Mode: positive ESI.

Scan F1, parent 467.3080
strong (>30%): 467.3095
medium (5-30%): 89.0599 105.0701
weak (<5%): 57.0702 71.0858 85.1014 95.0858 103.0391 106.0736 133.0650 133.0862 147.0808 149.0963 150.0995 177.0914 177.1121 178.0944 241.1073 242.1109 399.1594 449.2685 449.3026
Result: Fragments with one fitting formula: 149.0963 C10H13O+, 133.0862 C6H13O3+, 105.0701 C8H9+, 103.0391 C4H7O3+, 95.0858 C7H11+, 89.0599 C4H9O2+, 85.1014 C6H13+, 71.0858 C5H11+, 57.0702 C4H9+. No formula scored well. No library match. Eluted at 1191 s.

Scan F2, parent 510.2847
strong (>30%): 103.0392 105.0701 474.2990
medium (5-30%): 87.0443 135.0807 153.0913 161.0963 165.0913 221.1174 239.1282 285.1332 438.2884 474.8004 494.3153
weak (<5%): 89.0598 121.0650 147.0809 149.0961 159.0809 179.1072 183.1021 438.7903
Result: Fragments with one fitting formula: 165.0913 C10H13O2+, 153.0913 C9H13O2+, 135.0807 C9H11O+, 105.0701 C8H9+, 103.0392 C4H7O3+, 87.0443 C4H7O2+. No formula scored well. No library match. Eluted at 1192 s.

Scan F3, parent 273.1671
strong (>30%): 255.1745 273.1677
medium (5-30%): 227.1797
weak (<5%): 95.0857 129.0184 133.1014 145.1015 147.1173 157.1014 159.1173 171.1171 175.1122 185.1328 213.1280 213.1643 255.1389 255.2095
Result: Fragments with one fitting formula: 157.1014 C12H13+. No formula scored well. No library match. Eluted at 1192 s.

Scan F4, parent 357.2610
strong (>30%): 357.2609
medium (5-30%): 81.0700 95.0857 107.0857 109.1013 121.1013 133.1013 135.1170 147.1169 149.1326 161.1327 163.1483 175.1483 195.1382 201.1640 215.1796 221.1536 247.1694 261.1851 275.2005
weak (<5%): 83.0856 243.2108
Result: Ion formula C18H38NaO5+; adduct and structure open. Likely class: Organooxygen compounds. Another ion of the same compound would help confirm this. Estimated probability 0.94. Eluted at 1192 s.
Fragment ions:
81.0700 = C6H9+
83.0856 = C6H11+
95.0857 = C7H11+
107.0857 = C8H11+
109.1013 = C8H13+
121.1013 = C9H13+
133.1013 = C10H13+
135.1170 = C10H15+
147.1169 = C11H15+
149.1326 = C11H17+
161.1327 = C12H17+ (C6H21NaO5 lost)
163.1483 = C12H19+ (C6H19NaO5 lost)
175.1483 = C13H19+ (C5H19NaO5 lost)
195.1382 = C12H19O2+ (C6H19NaO3 lost)
201.1640 = C15H21+ (C3H17NaO5 lost)
215.1796 = C16H23+ (C2H15NaO5 lost)
357.2609 = C18H38NaO5+ precursor

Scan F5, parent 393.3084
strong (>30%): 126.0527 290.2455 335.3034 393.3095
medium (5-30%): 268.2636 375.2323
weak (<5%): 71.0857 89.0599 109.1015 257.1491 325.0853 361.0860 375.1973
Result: [M+Na]+ of C21H42N2O3; probably Myristamidopropyl betaine, CCCCCCCCCCCCCC(=O)NCCC[N+](C)(C)CC(=O)[O-] or a near isomer. Estimated probability 0.74. Eluted at 1194 s.
Structure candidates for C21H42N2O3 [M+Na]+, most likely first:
Myristamidopropyl betaine, CCCCCCCCCCCCCC(=O)NCCC[N+](C)(C)CC(=O)[O-] 74%
none of these 26%
Fragment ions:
126.0527 = C4H9NNaO2+
268.2636 = C17H34NO+ (C4H8NNaO2 lost)
290.2455 = C17H33NNaO+ (C4H9NO2 lost)
335.3034 = C19H40N2NaO+ (C2H2O2 lost)
393.3095 = C21H42N2NaO3+ precursor

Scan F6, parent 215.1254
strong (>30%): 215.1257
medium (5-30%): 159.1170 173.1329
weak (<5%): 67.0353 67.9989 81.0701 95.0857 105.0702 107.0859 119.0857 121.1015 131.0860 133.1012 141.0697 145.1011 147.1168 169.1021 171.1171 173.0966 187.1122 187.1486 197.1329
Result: No formula scored well. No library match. Eluted at 1195 s.

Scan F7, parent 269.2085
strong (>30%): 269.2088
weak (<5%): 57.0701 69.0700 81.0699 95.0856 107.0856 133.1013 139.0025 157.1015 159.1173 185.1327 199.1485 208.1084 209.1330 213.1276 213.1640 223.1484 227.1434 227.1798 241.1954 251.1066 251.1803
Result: Ion formula C14H30NaO3+; adduct and structure open. Another ion of the same compound would help confirm this. Eluted at 1196 s.

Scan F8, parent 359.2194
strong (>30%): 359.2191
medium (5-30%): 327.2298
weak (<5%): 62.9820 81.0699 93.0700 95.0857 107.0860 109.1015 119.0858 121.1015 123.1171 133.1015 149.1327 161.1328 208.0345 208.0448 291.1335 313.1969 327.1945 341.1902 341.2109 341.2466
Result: Ion C20H32NaO4+, likely [M+Na]+ of C20H32O4; structure open. Likely class: Prenol lipids. Estimated probability 0.73. Eluted at 1196 s.
Structure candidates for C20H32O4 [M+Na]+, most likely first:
PGB1, CCCCCC(O)C=CC1=C(CCCCCCC(=O)O)C(=O)CC1 24%
CC1=CCC2C(C)(CO)CCCC2(C)C12CCC(C)(CC(=O)O)O2 4%
none of these 72%
Fragment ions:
81.0699 = C6H9+
93.0700 = C7H9+
95.0857 = C7H11+
107.0860 = C8H11+
109.1015 = C8H13+
119.0858 = C9H11+
121.1015 = C9H13+
123.1171 = C9H15+
133.1015 = C10H13+
149.1327 = C11H17+
161.1328 = C12H17+ (C8H15NaO4 lost)
327.1945 = C19H28NaO3+ (CH4O lost)
359.2191 = C20H32NaO4+ precursor

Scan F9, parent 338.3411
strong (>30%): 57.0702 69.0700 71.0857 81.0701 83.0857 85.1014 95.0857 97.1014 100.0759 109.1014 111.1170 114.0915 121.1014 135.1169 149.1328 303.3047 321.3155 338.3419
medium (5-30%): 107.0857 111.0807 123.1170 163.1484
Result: Ion C22H44NO+, likely [M+H]+ of C22H43NO; structure open. Likely class: Fatty Acyls. Estimated probability 0.95. Eluted at 1198 s.
Fragment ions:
57.0702 = C4H9+
69.0700 = C5H9+
71.0857 = C5H11+
81.0701 = C6H9+
83.0857 = C6H11+
85.1014 = C6H13+
95.0857 = C7H11+
97.1014 = C7H13+
100.0759 = C5H10NO+
107.0857 = C8H11+
109.1014 = C8H13+
111.0807 = C7H11O+
111.1170 = C8H15+
114.0915 = C6H12NO+
121.1014 = C9H13+
123.1170 = C9H15+
135.1169 = C10H15+
149.1328 = C11H17+ (C11H27NO lost)
163.1484 = C12H19+ (C10H25NO lost)
303.3047 = C22H39+ (H2O + NH3 lost)
321.3155 = C22H41O+ (NH3 lost)
338.3419 = C22H44NO+ precursor

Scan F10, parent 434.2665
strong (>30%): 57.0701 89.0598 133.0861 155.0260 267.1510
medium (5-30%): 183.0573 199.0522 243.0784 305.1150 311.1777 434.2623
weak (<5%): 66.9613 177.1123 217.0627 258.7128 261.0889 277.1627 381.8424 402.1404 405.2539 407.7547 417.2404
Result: Ion C22H41ClNO5+, likely [M+NH4]+ of C22H37ClO5; structure open. Likely class: Benzene and substituted derivatives. Estimated probability 0.97. Eluted at 1201 s.
Structure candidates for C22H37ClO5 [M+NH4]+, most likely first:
CC(C)(C)CC(C)(C)c1ccc(OCCOCCOCCOCCO)c(Cl)c1 (in silico) 22%
none of these 78%
Fragment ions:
57.0701 = C4H9+
155.0260 = C8H8ClO+
183.0573 = C10H12ClO+
199.0522 = C10H12ClO2+
305.1150 = C14H22ClO5+ (C8H19N lost)
417.2404 = C22H38ClO5+ (NH3 lost)
434.2623 = C22H41ClNO5+ precursor

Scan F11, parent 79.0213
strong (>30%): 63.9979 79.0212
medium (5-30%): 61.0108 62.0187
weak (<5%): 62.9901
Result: Best structure, with high confidence: Dimethyl sulfoxide, C[S+](C)[O-] (C2H6OS, [M+H]+). Estimated probability 0.90. Eluted at 1202 s.
Structure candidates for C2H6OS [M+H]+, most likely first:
Dimethyl sulfoxide, C[S+](C)[O-] 90%
none of these 10%
Fragment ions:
61.0108 = C2H5S+ (H2O lost)
79.0212 = C2H7OS+ precursor

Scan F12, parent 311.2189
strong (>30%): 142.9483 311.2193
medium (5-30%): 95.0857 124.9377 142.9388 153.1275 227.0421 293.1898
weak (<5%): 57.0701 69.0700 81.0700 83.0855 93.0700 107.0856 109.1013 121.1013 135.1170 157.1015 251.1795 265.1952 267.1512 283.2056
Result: Fragments with one fitting formula: 109.1013 C8H13+, 107.0856 C8H11+, 95.0857 C7H11+, 93.0700 C7H9+, 83.0855 C6H11+, 81.0700 C6H9+, 69.0700 C5H9+, 57.0701 C4H9+. No formula scored well. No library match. Eluted at 1203 s.

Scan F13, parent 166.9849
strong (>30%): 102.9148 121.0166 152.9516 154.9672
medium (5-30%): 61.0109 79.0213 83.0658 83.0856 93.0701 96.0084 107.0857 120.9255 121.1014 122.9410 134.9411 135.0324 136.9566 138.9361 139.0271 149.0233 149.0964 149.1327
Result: Likely inorganic or metal-containing ion. This scan alone may not settle the call. Estimated probability 0.78. Eluted at 1204 s.

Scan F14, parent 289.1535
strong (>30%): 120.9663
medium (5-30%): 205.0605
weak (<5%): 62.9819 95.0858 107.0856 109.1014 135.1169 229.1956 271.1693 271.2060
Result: Tentative composition C12H27NaO4P+. Some main peaks are unassigned, so the spectrum may be mixed. Eluted at 1205 s.

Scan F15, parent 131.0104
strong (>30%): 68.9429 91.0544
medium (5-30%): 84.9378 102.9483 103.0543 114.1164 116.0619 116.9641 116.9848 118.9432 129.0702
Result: Likely inorganic or metal-containing ion. This scan alone may not settle the call. Estimated probability 0.77. Eluted at 1205 s.

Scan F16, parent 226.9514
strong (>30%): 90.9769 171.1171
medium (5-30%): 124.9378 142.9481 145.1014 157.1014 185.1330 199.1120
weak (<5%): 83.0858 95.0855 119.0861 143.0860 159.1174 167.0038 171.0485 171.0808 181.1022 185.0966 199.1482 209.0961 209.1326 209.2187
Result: Reads as salt cluster ion (C3H3O6Na4+). Estimated probability 0.95. Eluted at 1206 s.

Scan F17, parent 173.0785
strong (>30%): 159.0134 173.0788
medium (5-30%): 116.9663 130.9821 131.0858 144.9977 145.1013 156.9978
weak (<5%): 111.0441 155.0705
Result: Tentative composition C6H14NaO4+. Another ion of the same compound would help confirm this. Some main peaks are unassigned, so the spectrum may be mixed. Eluted at 1206 s.

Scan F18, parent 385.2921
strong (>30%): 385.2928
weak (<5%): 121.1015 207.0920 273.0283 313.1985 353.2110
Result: Ion formula C20H42NaO5+; adduct and structure open. Another ion of the same compound would help confirm this. Eluted at 1207 s.

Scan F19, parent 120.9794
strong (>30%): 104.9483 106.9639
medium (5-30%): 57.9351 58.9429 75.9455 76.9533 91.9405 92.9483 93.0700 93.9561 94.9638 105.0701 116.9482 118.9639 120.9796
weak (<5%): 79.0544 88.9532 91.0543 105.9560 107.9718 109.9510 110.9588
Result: Likely inorganic or metal-containing ion. Estimated probability 0.80. Eluted at 1208 s.

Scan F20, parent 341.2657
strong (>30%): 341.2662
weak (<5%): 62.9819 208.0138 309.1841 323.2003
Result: Ion formula C18H38NaO4+; adduct and structure open. Another ion of the same compound would help confirm this. Eluted at 1208 s.

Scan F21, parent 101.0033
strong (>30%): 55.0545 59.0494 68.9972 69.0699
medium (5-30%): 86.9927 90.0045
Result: Ion formula C2H6NaOS+; adduct and structure open. Another ion of the same compound would help confirm this. Eluted at 1209 s.

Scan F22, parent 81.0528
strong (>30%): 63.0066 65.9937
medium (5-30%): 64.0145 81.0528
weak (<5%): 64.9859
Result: Tentative composition C5H6N+. The selected precursor is its M+1 isotope peak. Eluted at 1211 s.

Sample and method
Acquired on: Q Exactive HF
Study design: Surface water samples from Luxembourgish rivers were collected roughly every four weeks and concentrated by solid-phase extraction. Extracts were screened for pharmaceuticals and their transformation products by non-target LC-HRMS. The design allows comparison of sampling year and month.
Sample: material: river surface water; method: LC-HRMS Q Exactive HF, positive mode; extract: solid-phase extraction (HLB disk), acetonitrile/water 10:90; setting: river, Luxembourg monitoring
Title: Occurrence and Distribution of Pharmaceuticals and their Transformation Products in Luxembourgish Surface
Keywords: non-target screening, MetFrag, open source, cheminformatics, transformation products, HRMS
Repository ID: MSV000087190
